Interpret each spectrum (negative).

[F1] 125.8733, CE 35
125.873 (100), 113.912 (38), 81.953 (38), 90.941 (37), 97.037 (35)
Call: Reads as inorganic or metal-containing ion. Estimated probability 0.65. Elutes at 1.5 min.

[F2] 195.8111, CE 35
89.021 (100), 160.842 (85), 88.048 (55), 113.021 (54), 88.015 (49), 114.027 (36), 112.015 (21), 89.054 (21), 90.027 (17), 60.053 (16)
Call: Unknown. Elutes at 2.4 min.

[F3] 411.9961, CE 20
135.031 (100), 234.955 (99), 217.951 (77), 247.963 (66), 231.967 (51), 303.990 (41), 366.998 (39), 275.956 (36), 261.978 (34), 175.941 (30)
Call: Unassigned. Elutes at 3.1 min.

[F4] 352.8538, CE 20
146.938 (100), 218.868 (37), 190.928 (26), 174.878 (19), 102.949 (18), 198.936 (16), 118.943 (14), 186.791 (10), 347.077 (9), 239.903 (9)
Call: Reads as inorganic or metal-containing ion. Estimated probability 0.80. Elutes at 6.0 min.

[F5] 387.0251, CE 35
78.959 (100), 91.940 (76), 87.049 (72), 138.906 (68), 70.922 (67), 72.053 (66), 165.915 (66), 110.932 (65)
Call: Reads as inorganic or metal-containing ion. Estimated probability 0.65. Elutes at 9.6 min.

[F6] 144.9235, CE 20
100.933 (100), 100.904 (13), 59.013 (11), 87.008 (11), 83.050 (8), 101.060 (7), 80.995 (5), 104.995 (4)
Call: Reads as inorganic or metal-containing ion. Estimated probability 0.80. The spectrum may be mixed. Elutes at 10.8 min.

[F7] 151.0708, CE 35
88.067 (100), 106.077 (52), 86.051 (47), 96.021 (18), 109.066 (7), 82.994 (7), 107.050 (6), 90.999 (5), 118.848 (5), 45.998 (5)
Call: Not annotated. Elutes at 11.4 min.

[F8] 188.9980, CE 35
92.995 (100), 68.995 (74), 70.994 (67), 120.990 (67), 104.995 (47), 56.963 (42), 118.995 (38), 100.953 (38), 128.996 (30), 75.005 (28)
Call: Best ion formula, uncertain: C5H2F5O2-. Estimated probability 0.51. The spectrum may be mixed. Elutes at 11.6 min.
Annotated peaks: m/z 128.996 C3HF4O- loss of C2HFO | m/z 120.990 C4F3O- loss of CH2F2O | m/z 118.995 C4HF2O2- loss of CHF3 | m/z 104.995 C4F3- loss of CH2F2O2 | m/z 92.995 C3F3- loss of C2H2F2O2 | m/z 75.005 C3HF2- | m/z 70.994 C3FO- | m/z 68.995 CF3-

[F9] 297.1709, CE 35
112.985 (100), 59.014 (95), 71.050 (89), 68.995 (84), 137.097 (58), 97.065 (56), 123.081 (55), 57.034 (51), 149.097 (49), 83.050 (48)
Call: Best ion formula, uncertain: C16H25O5-. Estimated probability 0.81. The spectrum may be mixed. Elutes at 12.1 min.
Annotated peaks: m/z 149.097 C10H13O- | m/z 137.097 C9H13O- | m/z 123.081 C8H11O- | m/z 97.065 C6H9O- | m/z 83.050 C5H7O- | m/z 71.050 C4H7O- | m/z 59.014 C2H3O2- | m/z 57.034 C3H5O-

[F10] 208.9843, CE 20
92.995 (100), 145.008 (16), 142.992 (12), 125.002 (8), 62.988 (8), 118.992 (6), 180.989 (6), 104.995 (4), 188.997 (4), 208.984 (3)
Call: C5F7O-; most likely C5HF7O as [M-H]-. No structure assigned. Estimated probability 0.80. The spectrum may be mixed. Elutes at 12.1 min.
Annotated peaks: m/z 208.984 precursor | m/z 180.989 C4F7- loss of CO | m/z 142.992 C4F5- loss of CF2O | m/z 118.992 C2F5- loss of C3F2O | m/z 92.995 C3F3-

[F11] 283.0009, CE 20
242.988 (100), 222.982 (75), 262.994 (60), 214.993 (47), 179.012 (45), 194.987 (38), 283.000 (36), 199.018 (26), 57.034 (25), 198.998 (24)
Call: Precursor loses HF to 262.994. Elutes at 12.6 min.

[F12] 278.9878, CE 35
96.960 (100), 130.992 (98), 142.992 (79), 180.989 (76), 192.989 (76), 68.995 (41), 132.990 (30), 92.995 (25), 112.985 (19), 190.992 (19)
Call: Unknown. Elutes at 12.6 min.

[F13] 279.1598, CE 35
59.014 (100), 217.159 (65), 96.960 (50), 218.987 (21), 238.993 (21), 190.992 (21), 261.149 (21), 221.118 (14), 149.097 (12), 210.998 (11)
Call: Unknown. The spectrum may be mixed. Elutes at 13.2 min.

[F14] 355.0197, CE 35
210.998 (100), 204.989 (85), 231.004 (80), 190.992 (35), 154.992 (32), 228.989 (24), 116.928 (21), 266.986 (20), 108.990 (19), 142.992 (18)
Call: Unassigned. The spectrum may be mixed. Elutes at 15.3 min.

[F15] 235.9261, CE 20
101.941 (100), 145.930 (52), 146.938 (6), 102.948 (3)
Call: Reads as inorganic or metal-containing ion. Estimated probability 0.80. Elutes at 17.7 min.

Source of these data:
Organism or sample type: Homo sapiens
Instrument: Thermo Orbitrap Fusion Lumos Tribrid
Preparation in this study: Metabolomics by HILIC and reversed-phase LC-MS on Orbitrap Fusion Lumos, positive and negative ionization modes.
Treatment: rapamycin (mTOR inhibitor)
Health: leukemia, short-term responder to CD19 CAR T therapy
Method: reversed-phase negative mode
Material: CAR-T cells
Run details: outcome: Short term responders
Data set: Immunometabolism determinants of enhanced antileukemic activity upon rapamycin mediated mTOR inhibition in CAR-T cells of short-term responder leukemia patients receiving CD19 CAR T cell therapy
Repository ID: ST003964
